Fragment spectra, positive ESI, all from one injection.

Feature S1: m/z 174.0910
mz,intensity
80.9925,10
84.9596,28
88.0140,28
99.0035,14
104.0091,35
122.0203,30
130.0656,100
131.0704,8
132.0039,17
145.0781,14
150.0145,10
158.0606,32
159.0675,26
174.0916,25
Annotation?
Best ion formula, uncertain: C11H12NO+. RT = 4.8 min

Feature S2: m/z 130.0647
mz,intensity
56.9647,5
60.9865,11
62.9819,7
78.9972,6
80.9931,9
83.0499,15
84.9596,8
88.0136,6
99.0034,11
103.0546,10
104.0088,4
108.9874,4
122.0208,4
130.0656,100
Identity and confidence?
Best ion formula, uncertain: C9H8N+. A better scan would help confirm this. RT = 4.7 min

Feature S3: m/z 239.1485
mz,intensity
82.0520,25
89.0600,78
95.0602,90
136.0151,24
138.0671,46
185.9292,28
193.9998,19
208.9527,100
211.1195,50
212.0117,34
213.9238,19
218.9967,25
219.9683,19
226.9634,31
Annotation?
By mass alone: 95.0602 C5H7N2+, 89.0600 C4H9O2+. Often a marker: 89.0600 (polyethylene glycol unit); isomers are possible. RT = 4.9 min

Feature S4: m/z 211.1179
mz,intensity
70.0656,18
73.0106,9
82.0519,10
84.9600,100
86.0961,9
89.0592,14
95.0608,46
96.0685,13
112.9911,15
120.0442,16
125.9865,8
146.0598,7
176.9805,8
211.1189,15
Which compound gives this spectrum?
By mass alone: 95.0608 C5H7N2+, 86.0961 C5H12N+, 70.0656 C4H8N+. Often a marker: 70.0656 (proline immonium); isomers are possible. RT = 4.3 min

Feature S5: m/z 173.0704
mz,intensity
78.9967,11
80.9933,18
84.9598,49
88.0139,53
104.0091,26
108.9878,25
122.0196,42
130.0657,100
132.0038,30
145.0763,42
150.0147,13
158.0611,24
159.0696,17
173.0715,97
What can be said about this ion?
Ion C10H9N2O+, likely [M+H]+ of C10H8N2O; structure open. Some main peaks are unassigned, so the spectrum may be mixed. RT = 4.7 min

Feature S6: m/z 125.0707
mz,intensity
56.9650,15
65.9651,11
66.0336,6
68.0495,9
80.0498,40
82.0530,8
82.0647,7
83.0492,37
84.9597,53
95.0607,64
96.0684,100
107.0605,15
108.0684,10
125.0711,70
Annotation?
Ion C6H9N2O+, likely [M+H]+ of C6H8N2O; structure open. RT = 4.6 min.
Peak assignments: 125.0711: C6H9N2O+ (precursor); 108.0684: C6H8N2+•; 107.0605: C6H7N2+; 95.0607: C5H7N2+; 83.0492: C5H7O+; 82.0647: C5H8N+; 80.0498: C5H6N+; 68.0495: C4H6N+; 66.0336: C4H4N+

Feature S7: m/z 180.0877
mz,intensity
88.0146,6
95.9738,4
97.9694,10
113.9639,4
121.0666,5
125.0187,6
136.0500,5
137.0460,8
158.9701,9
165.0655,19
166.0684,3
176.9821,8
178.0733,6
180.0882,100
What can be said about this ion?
Ion C7H10N5O+, likely [M+H]+ of C7H9N5O; structure open. RT = 4.7 min

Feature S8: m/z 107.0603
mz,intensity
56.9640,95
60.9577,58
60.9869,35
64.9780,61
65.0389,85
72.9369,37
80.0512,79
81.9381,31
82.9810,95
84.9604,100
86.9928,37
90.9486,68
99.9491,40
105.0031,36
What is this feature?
The ion is C6H7N2+. This ion alone may not settle the call. Some main peaks are unassigned, so the spectrum may be mixed. RT = 4.6 min

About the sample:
Organism or sample type: Pseudomonas putida
MS platform: maXis
Preparation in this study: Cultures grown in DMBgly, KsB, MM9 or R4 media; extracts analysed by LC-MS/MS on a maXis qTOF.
Medium: DMBgly
Strain: BW11M1
Data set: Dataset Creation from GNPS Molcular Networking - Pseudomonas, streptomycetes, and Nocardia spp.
Tags: paired omics, Pseudomonas, Nocardia, Streptomycetes
MassIVE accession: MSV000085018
